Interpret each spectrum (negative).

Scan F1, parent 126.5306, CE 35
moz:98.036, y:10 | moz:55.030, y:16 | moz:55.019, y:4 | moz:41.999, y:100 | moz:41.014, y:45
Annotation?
No formula scored well. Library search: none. Eluted at 0.3 min.

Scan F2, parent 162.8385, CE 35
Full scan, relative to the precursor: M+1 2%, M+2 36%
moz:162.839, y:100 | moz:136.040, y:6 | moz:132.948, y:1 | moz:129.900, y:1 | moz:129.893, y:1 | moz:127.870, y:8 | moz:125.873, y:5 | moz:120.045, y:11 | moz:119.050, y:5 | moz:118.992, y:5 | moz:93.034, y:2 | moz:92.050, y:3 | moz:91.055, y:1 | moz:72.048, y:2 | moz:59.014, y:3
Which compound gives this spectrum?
No formula scored well. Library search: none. Eluted at 0.5 min.

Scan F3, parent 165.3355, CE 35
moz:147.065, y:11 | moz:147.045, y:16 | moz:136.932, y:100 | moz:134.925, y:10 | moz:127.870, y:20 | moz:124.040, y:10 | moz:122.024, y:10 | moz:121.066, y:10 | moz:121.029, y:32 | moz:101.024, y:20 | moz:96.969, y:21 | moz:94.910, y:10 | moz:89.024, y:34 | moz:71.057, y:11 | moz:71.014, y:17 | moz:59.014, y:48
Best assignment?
No formula scored well. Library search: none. Eluted at 0.1 min.

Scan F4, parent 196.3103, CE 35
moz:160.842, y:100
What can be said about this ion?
Reads as inorganic or metal-containing ion. Estimated probability 0.80. Eluted at 0.4 min.

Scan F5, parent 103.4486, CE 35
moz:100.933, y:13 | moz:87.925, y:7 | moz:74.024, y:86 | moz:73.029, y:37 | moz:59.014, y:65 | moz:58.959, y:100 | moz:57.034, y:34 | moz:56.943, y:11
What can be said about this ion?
No formula scored well. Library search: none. Eluted at 0.1 min.

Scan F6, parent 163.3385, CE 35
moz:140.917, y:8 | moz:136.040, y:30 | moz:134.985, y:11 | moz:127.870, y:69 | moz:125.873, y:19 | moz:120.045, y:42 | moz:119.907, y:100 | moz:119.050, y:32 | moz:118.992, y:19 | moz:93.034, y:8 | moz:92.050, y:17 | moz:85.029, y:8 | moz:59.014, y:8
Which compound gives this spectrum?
No formula scored well. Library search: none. Eluted at 0.6 min.

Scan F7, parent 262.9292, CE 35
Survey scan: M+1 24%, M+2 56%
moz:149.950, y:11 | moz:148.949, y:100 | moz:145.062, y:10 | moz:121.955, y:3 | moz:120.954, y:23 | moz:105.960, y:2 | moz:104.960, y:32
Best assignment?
Reads as inorganic or metal-containing ion. Estimated probability 0.80. Eluted at 0.6 min.

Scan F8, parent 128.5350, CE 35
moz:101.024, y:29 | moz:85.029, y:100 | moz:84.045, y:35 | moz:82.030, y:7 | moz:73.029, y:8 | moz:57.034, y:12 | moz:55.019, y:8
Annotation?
No formula scored well. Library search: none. Eluted at 0.2 min.

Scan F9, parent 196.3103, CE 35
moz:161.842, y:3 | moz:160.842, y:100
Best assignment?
Reads as inorganic or metal-containing ion. Estimated probability 0.80. Eluted at 0.6 min.

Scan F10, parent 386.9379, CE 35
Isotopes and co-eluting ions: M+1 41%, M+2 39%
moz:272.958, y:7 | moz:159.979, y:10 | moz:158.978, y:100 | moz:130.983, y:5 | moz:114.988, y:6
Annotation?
Reads as inorganic or metal-containing ion. Estimated probability 0.80. Eluted at 0.6 min.

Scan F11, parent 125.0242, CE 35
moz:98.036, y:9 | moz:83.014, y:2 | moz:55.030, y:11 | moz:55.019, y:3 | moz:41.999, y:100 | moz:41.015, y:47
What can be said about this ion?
By mass alone: 55.030 C2H3N2-. No formula scored well. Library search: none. The spectrum may be mixed. Eluted at 0.6 min.

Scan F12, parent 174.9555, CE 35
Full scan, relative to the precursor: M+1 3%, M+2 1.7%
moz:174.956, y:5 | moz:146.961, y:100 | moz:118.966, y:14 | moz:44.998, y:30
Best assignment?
Reads as inorganic or metal-containing ion. Estimated probability 0.80. Eluted at 0.6 min.

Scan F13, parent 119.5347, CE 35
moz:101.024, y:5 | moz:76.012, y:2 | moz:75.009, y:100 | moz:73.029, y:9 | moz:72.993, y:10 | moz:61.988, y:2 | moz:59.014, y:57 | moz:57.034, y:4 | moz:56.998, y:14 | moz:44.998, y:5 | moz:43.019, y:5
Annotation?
No formula scored well. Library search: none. Eluted at 0.4 min.

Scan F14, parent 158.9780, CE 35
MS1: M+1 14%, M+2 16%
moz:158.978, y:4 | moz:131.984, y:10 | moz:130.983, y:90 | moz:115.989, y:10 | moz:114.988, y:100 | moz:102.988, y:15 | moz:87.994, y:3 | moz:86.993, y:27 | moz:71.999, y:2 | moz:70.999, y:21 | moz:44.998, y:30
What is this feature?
Reads as magnesium adduct ion (MgC3H3O6-). Estimated probability 0.70. Eluted at 0.6 min.

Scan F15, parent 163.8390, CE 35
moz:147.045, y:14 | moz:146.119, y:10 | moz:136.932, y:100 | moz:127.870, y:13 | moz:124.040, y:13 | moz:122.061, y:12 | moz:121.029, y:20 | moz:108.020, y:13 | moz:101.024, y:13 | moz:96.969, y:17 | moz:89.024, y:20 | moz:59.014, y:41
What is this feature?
No formula scored well. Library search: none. The spectrum may be mixed. Eluted at 0.1 min.

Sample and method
Acquired on: Thermo Orbitrap Exploris 480
Run type: pooled QC
Sample metadata: sample source: Solvent Mixture; material: Urine
Dataset: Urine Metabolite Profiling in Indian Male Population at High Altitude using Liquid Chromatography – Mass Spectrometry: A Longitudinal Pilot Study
